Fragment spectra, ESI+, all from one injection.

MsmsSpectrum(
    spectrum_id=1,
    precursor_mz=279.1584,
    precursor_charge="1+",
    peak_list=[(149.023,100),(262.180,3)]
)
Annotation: C16H23O4+; most likely C16H22O4 as [M+H]+. No structure assigned. Likely class: Benzene and substituted derivatives. Retention 400 s.
Candidates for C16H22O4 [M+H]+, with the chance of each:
- Octyl hydrogen phthalate, CCCCCCCCOC(=O)c1ccccc1C(=O)O, p=25%
- Diisobutyl phthalate, CC(C)COC(=O)c1ccccc1C(=O)OCC(C)C, p=6%
- Dibutyl phthalate, CCCCOC(=O)c1ccccc1C(=O)OCCCC, p=5%
- none of these, p=64%
Peak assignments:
- 149.023 = C8H5O3+

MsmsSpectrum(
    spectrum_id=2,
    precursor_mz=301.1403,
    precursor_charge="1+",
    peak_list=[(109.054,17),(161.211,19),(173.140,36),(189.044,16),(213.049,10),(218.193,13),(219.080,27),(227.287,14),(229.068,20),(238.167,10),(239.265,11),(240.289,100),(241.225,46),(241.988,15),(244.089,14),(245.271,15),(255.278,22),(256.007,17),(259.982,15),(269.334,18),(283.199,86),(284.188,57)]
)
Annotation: Ion formula C16H22NaO4+; adduct and structure open. Another ion of the same compound would help confirm this. Some main peaks are unassigned, so the spectrum may be mixed. Retention 416 s.

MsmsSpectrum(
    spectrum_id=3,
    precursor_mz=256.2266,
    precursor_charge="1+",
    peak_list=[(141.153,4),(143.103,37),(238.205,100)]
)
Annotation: Tentative composition C15H30NO2+. A better scan would help confirm this. Some main peaks are unassigned, so the spectrum may be mixed. Retention 409 s.

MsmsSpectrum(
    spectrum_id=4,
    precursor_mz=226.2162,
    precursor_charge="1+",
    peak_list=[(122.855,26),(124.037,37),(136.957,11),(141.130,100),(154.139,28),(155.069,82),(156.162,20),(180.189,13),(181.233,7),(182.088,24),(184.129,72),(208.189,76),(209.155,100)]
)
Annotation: Tentative composition C14H28NO+. A better scan would help confirm this. Some main peaks are unassigned, so the spectrum may be mixed. Retention 420 s.

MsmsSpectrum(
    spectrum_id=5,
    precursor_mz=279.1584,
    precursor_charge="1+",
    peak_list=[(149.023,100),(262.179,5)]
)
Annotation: C16H23O4+; most likely C16H22O4 as [M+H]+. No structure assigned. Likely class: Benzene and substituted derivatives. Retention 375 s.
Candidates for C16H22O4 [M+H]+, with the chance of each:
- Dibutyl phthalate, CCCCOC(=O)c1ccccc1C(=O)OCCCC, p=30%
- Diisobutyl phthalate, CC(C)COC(=O)c1ccccc1C(=O)OCC(C)C, p=11%
- MEHP, CCCCC(CC)COC(=O)c1ccccc1C(=O)O, p=7%
- Octyl hydrogen phthalate, CCCCCCCCOC(=O)c1ccccc1C(=O)O, p=5%
- none of these, p=47%
Peak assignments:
- 149.023 = C8H5O3+

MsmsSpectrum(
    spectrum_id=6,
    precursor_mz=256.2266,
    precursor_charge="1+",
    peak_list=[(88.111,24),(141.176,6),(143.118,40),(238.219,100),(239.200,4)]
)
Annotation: C15H30NO2+; most likely C15H29NO2 as [M+H]+. No structure assigned. Retention 345 s.

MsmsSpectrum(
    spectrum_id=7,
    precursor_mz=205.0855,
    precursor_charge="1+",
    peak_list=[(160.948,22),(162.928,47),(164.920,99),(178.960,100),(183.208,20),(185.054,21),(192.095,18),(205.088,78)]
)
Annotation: Likely inorganic or metal-containing ion. Retention 401 s.

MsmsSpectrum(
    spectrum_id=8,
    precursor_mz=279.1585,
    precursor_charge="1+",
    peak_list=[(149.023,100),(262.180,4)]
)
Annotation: C16H23O4+; most likely C16H22O4 as [M+H]+. No structure assigned. Likely class: Benzene and substituted derivatives. Retention 412 s.
Candidates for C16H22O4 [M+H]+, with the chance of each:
- Octyl hydrogen phthalate, CCCCCCCCOC(=O)c1ccccc1C(=O)O, p=25%
- Diisobutyl phthalate, CC(C)COC(=O)c1ccccc1C(=O)OCC(C)C, p=6%
- Dibutyl phthalate, CCCCOC(=O)c1ccccc1C(=O)OCCCC, p=6%
- none of these, p=63%
Peak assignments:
- 149.023 = C8H5O3+

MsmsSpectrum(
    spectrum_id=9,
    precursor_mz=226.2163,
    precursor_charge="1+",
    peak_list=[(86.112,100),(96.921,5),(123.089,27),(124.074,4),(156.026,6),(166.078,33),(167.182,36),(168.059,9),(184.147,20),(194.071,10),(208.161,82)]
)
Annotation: Tentative composition C14H28NO+. A better scan would help confirm this. Some main peaks are unassigned, so the spectrum may be mixed. Retention 395 s.

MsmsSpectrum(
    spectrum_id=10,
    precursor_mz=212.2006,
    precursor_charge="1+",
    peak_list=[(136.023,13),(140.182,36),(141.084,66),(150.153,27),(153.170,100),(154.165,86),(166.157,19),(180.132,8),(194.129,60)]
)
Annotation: Tentative composition C13H26NO+. Some main peaks are unassigned, so the spectrum may be mixed. Retention 354 s.

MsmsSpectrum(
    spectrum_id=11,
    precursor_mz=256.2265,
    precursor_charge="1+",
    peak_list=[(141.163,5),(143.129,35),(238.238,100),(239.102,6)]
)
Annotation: Tentative composition C15H30NO2+. Some main peaks are unassigned, so the spectrum may be mixed. Retention 384 s.

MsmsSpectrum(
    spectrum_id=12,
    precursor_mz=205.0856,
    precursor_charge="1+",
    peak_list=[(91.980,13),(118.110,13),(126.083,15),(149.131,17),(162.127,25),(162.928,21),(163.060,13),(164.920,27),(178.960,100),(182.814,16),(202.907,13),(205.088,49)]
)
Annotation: Likely inorganic or metal-containing ion. Retention 376 s.

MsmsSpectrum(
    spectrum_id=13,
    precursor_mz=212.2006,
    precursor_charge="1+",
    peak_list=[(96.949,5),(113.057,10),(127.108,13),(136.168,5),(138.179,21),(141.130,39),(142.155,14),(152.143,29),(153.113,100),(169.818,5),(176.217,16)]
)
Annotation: Tentative composition C13H26NO+. Some main peaks are unassigned, so the spectrum may be mixed. Retention 341 s.

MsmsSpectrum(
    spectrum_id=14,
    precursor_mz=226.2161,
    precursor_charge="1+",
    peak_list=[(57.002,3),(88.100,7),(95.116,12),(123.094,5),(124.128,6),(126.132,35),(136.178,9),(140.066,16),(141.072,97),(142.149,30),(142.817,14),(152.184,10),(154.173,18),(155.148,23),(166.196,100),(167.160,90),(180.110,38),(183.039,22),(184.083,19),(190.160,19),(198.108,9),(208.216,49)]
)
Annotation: Tentative composition C14H28NO+. A better scan would help confirm this. Some main peaks are unassigned, so the spectrum may be mixed. Retention 382 s.

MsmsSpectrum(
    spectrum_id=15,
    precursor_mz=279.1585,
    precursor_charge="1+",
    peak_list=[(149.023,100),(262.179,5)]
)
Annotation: C16H23O4+; most likely C16H22O4 as [M+H]+. No structure assigned. Likely class: Benzene and substituted derivatives. A better scan would help confirm this. Retention 349 s.
Candidates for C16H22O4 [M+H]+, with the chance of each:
- Octyl hydrogen phthalate, CCCCCCCCOC(=O)c1ccccc1C(=O)O, p=22%
- Diisobutyl phthalate, CC(C)COC(=O)c1ccccc1C(=O)OCC(C)C, p=6%
- Dibutyl phthalate, CCCCOC(=O)c1ccccc1C(=O)OCCCC, p=6%
- none of these, p=66%
Peak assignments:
- 149.023 = C8H5O3+

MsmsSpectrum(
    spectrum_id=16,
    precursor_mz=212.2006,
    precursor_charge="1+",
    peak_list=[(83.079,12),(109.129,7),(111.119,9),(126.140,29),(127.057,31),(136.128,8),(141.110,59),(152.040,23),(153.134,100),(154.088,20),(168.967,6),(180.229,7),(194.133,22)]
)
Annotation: Tentative composition C13H26NO+. A better scan would help confirm this. Some main peaks are unassigned, so the spectrum may be mixed. Retention 417 s.

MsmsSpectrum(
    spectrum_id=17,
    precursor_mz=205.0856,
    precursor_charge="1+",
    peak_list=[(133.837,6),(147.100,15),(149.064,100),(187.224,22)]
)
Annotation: Tentative composition C12H13O3+. A better scan would help confirm this. Some main peaks are unassigned, so the spectrum may be mixed. Retention 365 s.

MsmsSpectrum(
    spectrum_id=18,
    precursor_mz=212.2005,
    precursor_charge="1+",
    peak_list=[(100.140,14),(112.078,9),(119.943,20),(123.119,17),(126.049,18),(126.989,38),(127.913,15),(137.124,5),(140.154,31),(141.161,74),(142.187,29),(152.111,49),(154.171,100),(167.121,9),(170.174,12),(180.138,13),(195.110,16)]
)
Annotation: Tentative composition C13H26NO+. Some main peaks are unassigned, so the spectrum may be mixed. Retention 366 s.

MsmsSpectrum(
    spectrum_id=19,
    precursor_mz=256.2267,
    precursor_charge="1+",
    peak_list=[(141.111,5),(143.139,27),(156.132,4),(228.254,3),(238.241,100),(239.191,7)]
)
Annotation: Tentative composition C15H30NO2+. A better scan would help confirm this. Some main peaks are unassigned, so the spectrum may be mixed. Retention 357 s.

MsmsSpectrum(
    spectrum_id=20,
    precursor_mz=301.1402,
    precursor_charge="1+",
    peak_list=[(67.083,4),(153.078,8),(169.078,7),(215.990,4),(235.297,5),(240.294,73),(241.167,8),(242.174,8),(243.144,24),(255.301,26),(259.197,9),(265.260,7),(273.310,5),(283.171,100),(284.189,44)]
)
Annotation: Ion formula C16H22NaO4+; adduct and structure open. Another ion of the same compound would help confirm this. Some main peaks are unassigned, so the spectrum may be mixed. Retention 367 s.

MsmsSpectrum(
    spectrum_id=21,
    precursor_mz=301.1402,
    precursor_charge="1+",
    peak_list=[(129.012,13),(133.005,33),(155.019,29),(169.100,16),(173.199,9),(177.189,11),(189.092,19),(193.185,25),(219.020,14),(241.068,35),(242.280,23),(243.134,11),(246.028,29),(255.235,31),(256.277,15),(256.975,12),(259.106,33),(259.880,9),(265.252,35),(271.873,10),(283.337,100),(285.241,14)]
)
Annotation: Ion formula C16H22NaO4+; adduct and structure open. Another ion of the same compound would help confirm this. Some main peaks are unassigned, so the spectrum may be mixed. Retention 403 s.

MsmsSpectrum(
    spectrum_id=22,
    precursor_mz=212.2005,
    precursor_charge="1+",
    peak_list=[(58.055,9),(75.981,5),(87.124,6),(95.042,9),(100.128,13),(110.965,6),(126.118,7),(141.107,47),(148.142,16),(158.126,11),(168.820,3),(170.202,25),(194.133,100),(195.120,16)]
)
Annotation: Tentative composition C13H26NO+. Some main peaks are unassigned, so the spectrum may be mixed. Retention 392 s.

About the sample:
Instrument: LTQ Velos ETD
Run type: blank
Method: LC-MS/MS lipidomics, positive mode
Data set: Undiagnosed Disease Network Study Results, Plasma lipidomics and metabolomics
